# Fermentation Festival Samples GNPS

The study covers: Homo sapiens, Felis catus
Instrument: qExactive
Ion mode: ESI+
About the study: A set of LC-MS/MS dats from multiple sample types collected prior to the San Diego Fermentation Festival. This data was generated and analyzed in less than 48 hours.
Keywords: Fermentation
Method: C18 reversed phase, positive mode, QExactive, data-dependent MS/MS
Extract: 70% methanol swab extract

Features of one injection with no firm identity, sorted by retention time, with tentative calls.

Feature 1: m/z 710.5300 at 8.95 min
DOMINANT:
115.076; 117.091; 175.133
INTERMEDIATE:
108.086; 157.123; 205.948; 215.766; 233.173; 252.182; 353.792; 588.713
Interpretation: Small ions: 157.123 C9H17O2+, 117.091 C6H13O2+, 115.076 C6H11O2+.

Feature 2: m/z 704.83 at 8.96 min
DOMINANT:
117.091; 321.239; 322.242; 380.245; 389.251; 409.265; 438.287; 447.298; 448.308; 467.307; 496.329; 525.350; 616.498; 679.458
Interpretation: Small ions: 117.091 C6H13O2+.

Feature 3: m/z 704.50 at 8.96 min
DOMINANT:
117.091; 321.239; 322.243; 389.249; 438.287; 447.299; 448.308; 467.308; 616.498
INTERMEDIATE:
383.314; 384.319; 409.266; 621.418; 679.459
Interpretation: Small ions: 117.091 C6H13O2+.

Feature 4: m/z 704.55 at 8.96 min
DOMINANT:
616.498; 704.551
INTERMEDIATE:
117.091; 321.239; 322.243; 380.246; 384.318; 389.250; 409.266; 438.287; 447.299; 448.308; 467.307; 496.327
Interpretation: Small ions: 117.091 C6H13O2+.

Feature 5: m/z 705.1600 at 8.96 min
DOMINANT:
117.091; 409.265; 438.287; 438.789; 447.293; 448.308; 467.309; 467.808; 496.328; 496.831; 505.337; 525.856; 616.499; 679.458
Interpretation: Small ions: 117.091 C6H13O2+.

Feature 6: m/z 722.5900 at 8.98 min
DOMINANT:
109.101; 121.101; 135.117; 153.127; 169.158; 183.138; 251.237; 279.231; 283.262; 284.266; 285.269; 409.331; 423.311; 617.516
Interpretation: Small ions: 135.117 C10H15+, 121.101 C9H13+, 109.101 C8H13+.

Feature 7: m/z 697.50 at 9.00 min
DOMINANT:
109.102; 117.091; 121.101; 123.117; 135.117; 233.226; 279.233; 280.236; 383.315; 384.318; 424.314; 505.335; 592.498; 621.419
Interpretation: Small ions: 135.117 C10H15+, 123.117 C9H15+, 121.101 C9H13+, 117.091 C6H13O2+, 109.102 C8H13+.

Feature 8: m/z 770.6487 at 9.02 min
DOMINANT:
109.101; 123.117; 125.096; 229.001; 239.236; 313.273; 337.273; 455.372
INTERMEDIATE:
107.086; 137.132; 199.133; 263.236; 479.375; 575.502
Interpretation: Small ions: 137.132 C10H17+, 125.096 C8H13O+, 123.117 C9H15+, 109.101 C8H13+, 107.086 C8H11+.

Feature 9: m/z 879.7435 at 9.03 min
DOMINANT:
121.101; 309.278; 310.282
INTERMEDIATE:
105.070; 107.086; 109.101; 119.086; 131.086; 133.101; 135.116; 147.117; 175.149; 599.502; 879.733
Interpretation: Small ions: 147.117 C11H15+, 135.116 C10H15+, 133.101 C10H13+, 131.086 C10H11+, 121.101 C9H13+, 119.086 C9H11+, 109.101 C8H13+, 107.086 C8H11+, 105.070 C8H9+.

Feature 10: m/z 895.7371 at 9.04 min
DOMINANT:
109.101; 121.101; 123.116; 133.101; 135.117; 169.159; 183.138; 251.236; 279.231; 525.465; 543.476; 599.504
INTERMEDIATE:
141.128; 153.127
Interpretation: Small ions: 169.159 C11H21O+, 141.128 C9H17O+, 135.117 C10H15+, 133.101 C10H13+, 123.116 C9H15+, 121.101 C9H13+, 109.101 C8H13+.

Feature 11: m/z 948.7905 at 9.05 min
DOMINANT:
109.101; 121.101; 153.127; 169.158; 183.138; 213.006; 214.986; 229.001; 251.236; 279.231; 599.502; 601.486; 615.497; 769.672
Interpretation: Small ions: 153.127 C10H17O+, 121.101 C9H13+, 109.101 C8H13+.

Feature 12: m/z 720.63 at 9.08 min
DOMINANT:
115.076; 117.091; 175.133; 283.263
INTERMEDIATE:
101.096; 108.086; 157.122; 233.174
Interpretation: Small ions: 157.122 C9H17O2+, 117.091 C6H13O2+, 115.076 C6H11O2+, 101.096 C6H13O+.

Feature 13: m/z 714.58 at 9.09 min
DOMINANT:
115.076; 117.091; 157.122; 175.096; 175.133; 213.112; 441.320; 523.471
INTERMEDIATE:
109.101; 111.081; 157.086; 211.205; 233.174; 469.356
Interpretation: Small ions: 157.086 C8H13O3+, 117.091 C6H13O2+, 115.076 C6H11O2+, 111.081 C7H11O+, 109.101 C8H13+.

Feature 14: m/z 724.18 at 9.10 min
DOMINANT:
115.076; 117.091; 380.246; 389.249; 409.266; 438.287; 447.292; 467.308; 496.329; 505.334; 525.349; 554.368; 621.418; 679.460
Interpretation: Small ions: 117.091 C6H13O2+, 115.076 C6H11O2+.

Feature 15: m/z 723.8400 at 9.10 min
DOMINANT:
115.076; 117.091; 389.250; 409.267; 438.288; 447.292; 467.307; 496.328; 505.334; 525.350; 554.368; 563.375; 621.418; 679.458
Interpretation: Small ions: 117.091 C6H13O2+, 115.076 C6H11O2+.

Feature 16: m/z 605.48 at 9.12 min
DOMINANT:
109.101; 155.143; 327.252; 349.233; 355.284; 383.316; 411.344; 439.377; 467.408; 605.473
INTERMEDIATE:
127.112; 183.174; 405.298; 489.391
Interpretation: Small ions: 127.112 C8H15O+, 109.101 C8H13+.

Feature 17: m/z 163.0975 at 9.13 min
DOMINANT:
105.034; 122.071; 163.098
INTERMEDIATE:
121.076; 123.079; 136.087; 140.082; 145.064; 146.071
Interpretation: Small ions: 146.071 C8H8N3+, 136.087 C7H10N3+, 121.076 C7H9N2+.

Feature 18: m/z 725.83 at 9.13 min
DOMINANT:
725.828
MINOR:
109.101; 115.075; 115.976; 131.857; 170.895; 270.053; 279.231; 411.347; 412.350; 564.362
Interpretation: Small ions: 115.075 C6H11O2+, 109.101 C8H13+.

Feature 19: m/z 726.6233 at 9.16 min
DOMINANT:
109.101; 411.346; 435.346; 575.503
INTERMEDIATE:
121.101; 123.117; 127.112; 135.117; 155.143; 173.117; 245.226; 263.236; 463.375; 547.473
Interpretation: Small ions: 173.117 C9H17O3+, 155.143 C10H19O+, 135.117 C10H15+, 127.112 C8H15O+, 123.117 C9H15+, 121.101 C9H13+, 109.101 C8H13+.

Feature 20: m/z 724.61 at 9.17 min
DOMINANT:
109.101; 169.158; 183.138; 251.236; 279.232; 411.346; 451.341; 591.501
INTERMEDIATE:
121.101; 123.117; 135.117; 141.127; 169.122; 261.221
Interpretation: Small ions: 141.127 C9H17O+, 135.117 C10H15+, 123.117 C9H15+, 121.101 C9H13+, 109.101 C8H13+.

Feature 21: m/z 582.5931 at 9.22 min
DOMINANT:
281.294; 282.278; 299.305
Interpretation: Unassigned.

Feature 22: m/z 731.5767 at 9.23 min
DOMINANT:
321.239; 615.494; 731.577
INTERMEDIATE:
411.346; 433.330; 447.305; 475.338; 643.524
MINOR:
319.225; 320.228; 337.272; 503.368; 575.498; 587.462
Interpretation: Unknown.

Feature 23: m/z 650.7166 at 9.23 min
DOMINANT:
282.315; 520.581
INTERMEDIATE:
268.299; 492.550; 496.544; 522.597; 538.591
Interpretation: Unassigned.

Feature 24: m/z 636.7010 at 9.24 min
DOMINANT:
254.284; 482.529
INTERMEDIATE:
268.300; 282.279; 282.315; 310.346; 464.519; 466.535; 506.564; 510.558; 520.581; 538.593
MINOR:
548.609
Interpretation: Unassigned.

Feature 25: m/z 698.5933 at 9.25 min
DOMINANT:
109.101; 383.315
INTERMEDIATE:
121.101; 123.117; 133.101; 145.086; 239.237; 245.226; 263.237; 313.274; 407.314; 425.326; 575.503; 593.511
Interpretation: Small ions: 145.086 C7H13O3+, 133.101 C10H13+, 123.117 C9H15+, 121.101 C9H13+, 109.101 C8H13+.

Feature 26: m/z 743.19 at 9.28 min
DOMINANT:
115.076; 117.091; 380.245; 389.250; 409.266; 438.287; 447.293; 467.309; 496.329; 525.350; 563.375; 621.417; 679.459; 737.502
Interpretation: Small ions: 117.091 C6H13O2+, 115.076 C6H11O2+.

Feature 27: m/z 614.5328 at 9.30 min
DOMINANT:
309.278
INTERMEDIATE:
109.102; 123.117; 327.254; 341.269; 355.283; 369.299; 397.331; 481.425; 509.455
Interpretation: Small ions: 123.117 C9H15+, 109.102 C8H13+.

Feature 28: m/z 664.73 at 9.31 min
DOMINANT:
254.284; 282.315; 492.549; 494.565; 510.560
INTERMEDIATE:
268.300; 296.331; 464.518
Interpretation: No annotation.

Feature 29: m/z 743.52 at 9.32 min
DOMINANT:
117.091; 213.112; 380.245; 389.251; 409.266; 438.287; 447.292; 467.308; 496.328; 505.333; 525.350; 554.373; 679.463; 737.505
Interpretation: Small ions: 117.091 C6H13O2+.
